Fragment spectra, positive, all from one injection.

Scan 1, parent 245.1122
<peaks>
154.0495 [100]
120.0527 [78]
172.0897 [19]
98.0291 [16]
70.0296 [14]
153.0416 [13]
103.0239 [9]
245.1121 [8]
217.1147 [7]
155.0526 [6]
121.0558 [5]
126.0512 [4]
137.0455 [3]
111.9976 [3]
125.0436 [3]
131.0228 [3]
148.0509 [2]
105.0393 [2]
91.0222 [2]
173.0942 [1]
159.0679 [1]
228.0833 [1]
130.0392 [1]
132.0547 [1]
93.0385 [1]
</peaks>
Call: Neutral losses: C3H9NO2 to 154.0495. By mass alone: 154.0495 C7H8NO3+. Elutes at 175 s.

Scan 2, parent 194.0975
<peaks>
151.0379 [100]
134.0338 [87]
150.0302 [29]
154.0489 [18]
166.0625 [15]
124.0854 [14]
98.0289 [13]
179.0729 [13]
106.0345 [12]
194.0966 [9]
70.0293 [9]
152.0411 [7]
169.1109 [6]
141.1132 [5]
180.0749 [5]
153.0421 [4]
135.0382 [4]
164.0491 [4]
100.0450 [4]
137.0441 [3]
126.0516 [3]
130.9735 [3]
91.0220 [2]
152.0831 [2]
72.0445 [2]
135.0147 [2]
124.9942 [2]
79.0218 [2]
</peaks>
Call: No annotation. Elutes at 266 s.

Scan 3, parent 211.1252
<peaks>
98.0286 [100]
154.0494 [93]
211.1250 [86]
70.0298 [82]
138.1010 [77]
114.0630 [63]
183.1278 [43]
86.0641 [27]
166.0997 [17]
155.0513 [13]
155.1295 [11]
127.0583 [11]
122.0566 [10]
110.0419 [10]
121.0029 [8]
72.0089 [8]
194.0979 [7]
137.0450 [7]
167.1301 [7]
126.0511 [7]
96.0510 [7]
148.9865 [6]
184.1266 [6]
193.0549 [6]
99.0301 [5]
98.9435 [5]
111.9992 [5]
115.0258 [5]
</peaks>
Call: No annotation. Elutes at 239 s.

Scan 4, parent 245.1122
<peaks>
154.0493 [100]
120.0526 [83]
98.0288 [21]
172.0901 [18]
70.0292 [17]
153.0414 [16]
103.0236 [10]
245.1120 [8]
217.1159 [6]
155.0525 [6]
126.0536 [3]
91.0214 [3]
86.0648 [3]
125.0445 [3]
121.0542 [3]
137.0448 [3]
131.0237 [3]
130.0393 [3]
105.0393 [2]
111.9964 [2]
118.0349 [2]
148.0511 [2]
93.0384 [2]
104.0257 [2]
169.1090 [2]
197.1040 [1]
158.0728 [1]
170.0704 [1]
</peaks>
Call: Neutral losses: C3H9NO2 to 154.0493. By mass alone: 70.0292 C3H4NO+. Elutes at 177 s.

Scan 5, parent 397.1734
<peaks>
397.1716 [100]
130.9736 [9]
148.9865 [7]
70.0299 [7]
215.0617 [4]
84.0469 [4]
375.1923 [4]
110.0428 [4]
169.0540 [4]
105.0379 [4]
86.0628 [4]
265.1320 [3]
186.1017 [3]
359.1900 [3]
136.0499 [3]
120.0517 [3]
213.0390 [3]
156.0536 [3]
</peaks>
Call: Ion formula probably C20H26N2NaO5+. This scan alone may not settle the call. Elutes at 277 s.

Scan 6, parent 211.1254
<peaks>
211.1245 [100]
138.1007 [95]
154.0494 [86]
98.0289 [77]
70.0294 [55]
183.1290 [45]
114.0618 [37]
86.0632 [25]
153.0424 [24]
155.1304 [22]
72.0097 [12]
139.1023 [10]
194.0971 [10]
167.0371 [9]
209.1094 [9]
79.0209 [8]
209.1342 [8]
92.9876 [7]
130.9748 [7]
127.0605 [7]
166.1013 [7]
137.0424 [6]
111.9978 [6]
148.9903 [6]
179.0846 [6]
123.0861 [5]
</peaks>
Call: Neutral losses: CO to 183.1290. Elutes at 279 s.

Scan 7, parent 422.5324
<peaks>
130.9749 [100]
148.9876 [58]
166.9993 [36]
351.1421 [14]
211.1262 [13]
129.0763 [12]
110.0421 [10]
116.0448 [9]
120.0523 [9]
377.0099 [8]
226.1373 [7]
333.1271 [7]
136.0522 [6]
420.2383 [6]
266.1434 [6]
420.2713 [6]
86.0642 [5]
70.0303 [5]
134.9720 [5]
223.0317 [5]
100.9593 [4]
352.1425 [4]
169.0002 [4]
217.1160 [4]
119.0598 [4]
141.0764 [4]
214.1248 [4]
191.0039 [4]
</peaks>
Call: Likely inorganic or metal-containing ion. Confidence 0.80. Elutes at 251 s.

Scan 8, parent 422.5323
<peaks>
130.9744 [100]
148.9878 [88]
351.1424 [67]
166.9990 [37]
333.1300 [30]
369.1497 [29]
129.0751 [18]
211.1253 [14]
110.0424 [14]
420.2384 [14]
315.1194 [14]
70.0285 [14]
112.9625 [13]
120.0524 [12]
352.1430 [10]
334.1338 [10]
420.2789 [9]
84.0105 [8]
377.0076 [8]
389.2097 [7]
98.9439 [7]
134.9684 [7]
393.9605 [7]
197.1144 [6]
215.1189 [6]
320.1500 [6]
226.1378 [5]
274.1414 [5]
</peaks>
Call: Likely inorganic or metal-containing ion. This scan alone may not settle the call. Confidence 0.78. Elutes at 254 s.

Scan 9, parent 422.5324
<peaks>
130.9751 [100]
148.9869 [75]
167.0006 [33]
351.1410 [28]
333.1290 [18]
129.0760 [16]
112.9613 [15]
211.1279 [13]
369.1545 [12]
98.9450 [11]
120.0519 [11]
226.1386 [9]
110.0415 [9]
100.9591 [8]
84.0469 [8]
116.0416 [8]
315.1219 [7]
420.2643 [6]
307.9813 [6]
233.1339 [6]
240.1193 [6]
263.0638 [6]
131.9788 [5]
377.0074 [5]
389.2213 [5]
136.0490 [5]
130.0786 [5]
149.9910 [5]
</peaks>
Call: Likely inorganic or metal-containing ion. This scan alone may not settle the call. Confidence 0.78. Elutes at 258 s.

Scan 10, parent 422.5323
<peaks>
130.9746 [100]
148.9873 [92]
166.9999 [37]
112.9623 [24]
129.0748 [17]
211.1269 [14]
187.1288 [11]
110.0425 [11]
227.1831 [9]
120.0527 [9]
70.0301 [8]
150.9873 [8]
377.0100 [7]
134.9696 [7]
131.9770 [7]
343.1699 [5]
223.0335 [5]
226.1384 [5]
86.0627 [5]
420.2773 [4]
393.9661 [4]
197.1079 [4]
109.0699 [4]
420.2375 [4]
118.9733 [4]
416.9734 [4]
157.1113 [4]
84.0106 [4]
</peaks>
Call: Likely inorganic or metal-containing ion. Confidence 0.80. Elutes at 266 s.

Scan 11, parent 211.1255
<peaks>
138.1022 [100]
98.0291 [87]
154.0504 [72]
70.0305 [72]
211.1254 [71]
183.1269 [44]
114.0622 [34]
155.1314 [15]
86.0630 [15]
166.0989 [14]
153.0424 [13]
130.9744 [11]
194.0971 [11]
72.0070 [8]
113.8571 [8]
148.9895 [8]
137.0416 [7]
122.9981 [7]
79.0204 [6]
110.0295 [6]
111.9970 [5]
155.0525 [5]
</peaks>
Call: Unknown. Elutes at 280 s.

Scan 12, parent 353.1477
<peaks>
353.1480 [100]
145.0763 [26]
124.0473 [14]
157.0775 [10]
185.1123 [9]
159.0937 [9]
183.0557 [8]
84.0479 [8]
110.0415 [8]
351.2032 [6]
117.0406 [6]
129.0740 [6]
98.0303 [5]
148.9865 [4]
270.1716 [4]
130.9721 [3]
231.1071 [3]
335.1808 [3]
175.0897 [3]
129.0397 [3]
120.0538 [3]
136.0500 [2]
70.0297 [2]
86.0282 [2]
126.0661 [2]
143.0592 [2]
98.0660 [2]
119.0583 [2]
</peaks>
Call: Ion formula probably C18H22N2NaO4+. This scan alone may not settle the call. Elutes at 253 s.

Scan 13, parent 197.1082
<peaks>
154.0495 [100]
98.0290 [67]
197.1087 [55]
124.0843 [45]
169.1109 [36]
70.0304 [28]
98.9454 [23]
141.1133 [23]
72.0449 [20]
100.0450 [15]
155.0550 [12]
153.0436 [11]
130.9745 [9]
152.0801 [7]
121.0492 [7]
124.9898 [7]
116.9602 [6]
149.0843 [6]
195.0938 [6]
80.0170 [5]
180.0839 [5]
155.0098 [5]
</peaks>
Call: Unknown. Elutes at 237 s.

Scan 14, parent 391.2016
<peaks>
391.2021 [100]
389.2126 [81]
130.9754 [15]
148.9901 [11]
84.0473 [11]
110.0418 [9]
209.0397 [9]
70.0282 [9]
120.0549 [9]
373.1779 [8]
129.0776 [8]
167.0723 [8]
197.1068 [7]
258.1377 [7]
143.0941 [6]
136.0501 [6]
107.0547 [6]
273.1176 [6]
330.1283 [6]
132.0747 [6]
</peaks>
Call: By mass alone: 136.0501 C6H6N3O+, 70.0282 C3H4NO+. Elutes at 259 s.

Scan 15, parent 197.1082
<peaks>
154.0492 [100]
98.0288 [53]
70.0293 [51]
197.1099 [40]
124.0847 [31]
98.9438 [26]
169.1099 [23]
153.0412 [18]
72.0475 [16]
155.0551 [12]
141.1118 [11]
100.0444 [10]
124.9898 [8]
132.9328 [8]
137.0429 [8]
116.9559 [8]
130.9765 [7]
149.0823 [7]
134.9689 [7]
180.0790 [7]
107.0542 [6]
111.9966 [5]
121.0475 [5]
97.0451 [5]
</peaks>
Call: Not annotated. Elutes at 235 s.

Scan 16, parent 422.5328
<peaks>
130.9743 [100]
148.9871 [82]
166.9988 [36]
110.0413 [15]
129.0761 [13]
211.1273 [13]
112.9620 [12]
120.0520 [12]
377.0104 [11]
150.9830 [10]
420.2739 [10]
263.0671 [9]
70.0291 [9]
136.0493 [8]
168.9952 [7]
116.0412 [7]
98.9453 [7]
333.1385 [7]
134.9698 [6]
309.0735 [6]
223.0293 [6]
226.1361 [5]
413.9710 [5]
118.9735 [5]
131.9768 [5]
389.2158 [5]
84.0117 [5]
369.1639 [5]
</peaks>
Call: Likely inorganic or metal-containing ion. Confidence 0.80. Elutes at 259 s.

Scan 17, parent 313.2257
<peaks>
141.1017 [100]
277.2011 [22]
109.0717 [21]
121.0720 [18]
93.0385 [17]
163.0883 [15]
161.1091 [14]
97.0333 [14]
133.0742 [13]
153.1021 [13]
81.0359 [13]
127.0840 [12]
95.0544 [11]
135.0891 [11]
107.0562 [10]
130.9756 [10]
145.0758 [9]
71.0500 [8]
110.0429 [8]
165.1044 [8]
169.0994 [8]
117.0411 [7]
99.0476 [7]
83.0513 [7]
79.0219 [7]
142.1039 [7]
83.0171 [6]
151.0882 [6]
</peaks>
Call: By mass alone: 153.1021 C8H13N2O+, 145.0758 C9H9N2+. Elutes at 245 s.

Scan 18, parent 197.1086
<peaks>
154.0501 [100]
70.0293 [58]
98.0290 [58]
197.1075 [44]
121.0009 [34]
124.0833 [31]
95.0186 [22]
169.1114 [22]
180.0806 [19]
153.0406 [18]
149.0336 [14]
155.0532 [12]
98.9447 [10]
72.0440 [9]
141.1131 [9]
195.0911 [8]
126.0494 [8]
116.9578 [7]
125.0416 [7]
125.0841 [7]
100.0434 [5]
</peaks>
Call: Neutral losses: NH3 to 180.0806. Elutes at 274 s.

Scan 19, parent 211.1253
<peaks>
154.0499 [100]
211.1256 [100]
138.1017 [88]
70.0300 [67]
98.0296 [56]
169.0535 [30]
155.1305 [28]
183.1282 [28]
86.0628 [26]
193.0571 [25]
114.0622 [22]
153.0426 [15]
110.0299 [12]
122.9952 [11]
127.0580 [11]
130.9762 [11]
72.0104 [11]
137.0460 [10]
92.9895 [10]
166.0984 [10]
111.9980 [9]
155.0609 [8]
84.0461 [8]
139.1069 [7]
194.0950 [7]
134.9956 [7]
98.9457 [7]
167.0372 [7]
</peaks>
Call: By mass alone: 155.0609 C10H7N2+. Elutes at 243 s.

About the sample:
Species: Staphylococcus sp.
Instrument: impact HD
Extract: SPE HLB, 100% MeOH elution
Setting: human skin isolate
Medium: TSB
Material: culture extract of skin isolate
Project: Human Skin Microbiome Isolates
